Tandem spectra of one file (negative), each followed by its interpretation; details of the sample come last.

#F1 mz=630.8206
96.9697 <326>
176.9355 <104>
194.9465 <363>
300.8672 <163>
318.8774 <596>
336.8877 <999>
Likely inorganic or metal-containing ion.

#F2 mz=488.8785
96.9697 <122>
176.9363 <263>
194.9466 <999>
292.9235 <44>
Likely inorganic or metal-containing ion.

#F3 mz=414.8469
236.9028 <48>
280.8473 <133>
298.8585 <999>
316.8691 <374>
Likely inorganic or metal-containing ion.

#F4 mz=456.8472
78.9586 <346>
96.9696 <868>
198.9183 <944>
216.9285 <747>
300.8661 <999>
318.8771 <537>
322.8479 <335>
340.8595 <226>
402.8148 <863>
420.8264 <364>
Likely inorganic or metal-containing ion.

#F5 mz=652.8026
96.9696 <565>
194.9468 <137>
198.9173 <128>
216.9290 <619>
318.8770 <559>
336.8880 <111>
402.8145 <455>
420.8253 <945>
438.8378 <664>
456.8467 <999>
Likely inorganic or metal-containing ion.

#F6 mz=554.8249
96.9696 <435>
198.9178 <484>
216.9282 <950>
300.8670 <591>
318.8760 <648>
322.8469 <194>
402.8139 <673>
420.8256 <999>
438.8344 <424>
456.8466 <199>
Likely inorganic or metal-containing ion.

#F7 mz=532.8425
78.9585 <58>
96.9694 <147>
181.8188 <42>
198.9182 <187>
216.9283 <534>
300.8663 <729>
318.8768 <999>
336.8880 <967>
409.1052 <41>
Likely inorganic or metal-containing ion.

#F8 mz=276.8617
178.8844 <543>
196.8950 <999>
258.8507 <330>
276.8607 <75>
Likely inorganic or metal-containing ion.

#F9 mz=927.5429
78.9589 <44> [O3P-]
152.9960 <999> [C3H6O5P-]
281.2480 <93> [C18H33O2-]
435.2523 <198> [C21H40O7P-]
927.5499 <118>
Tentatively CCCCCCCCC=CCCCCCCCC(=O)OCC(O)COP(=O)(O)OCC(O)COP(=O)(O)OCC(O)COC(=O)CCCCCCCC=CCCCCCCCC or a related isomer (C45H86O15P2, [M-H]-).
Candidates for C45H86O15P2 [M-H]-, with the chance of each: CCCCCCCCC=CCCCCCCCC(=O)OCC(O)COP(=O)(O)OCC(O)COP(=O)(O)OCC(O)COC(=O)CCCCCCCC=CCCCCCCCC (0.54); none of these (0.46)

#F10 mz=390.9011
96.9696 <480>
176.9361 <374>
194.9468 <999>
Likely inorganic or metal-containing ion.

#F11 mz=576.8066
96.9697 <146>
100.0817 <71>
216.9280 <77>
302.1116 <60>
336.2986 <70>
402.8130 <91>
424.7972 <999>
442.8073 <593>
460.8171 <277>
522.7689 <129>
Likely inorganic or metal-containing ion.

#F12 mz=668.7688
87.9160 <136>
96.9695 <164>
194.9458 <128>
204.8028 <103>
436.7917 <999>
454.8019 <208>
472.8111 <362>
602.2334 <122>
Likely inorganic or metal-containing ion.

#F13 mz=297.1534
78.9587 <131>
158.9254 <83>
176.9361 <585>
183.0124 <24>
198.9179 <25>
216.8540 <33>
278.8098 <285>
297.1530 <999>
Likely inorganic or metal-containing ion.

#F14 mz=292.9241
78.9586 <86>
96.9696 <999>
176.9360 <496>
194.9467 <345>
Likely inorganic or metal-containing ion.

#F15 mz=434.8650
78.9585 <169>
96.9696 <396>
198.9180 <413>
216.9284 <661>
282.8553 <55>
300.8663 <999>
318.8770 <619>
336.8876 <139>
Likely inorganic or metal-containing ion.

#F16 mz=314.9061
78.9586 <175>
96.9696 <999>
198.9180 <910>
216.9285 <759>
Likely inorganic or metal-containing ion.

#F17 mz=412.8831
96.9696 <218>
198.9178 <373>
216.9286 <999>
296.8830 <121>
Likely inorganic or metal-containing ion.

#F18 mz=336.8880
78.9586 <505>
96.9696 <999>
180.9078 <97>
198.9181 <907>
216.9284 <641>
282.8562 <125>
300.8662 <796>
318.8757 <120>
Likely inorganic or metal-containing ion.

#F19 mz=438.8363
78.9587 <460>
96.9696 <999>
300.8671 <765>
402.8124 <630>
Likely inorganic or metal-containing ion.

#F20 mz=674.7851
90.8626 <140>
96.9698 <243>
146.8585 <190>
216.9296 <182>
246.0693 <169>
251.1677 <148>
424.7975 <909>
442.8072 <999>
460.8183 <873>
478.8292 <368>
Likely inorganic or metal-containing ion.

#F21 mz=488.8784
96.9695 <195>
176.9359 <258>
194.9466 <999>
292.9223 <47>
Likely inorganic or metal-containing ion.

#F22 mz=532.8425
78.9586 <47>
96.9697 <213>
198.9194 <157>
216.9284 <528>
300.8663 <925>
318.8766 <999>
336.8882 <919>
Likely inorganic or metal-containing ion.

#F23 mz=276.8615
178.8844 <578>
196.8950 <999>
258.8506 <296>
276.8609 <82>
Likely inorganic or metal-containing ion.

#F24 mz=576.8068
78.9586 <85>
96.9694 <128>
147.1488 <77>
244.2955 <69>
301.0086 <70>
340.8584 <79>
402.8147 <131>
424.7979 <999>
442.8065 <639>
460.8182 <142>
Likely inorganic or metal-containing ion.

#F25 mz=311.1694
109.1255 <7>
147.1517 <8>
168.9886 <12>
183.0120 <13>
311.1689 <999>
Best ion formula, uncertain: C17H27O3S-.

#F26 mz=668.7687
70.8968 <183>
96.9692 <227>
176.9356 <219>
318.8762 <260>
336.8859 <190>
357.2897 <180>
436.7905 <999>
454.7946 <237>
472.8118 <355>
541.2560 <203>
Likely inorganic or metal-containing ion.

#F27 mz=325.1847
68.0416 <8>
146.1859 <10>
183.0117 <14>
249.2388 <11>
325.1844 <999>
Best ion formula, uncertain: C18H29O3S-.

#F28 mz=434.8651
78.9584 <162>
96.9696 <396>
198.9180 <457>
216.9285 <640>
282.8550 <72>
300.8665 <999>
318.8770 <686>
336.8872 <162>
Likely inorganic or metal-containing ion.

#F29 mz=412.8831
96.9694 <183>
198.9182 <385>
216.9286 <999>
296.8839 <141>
Likely inorganic or metal-containing ion.

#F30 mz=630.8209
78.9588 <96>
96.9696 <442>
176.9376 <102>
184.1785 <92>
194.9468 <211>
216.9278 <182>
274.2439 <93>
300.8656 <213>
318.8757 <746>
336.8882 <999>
Likely inorganic or metal-containing ion.

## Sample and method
Sample origin: Homo sapiens
Instrument: Thermo Q Exactive Orbitrap
Strain: LNCaP AI
Extract: butanol-methanol (1:1)
Method: negative polarity, reversed-phase C18
Material: LNCaP AI cells
Sample: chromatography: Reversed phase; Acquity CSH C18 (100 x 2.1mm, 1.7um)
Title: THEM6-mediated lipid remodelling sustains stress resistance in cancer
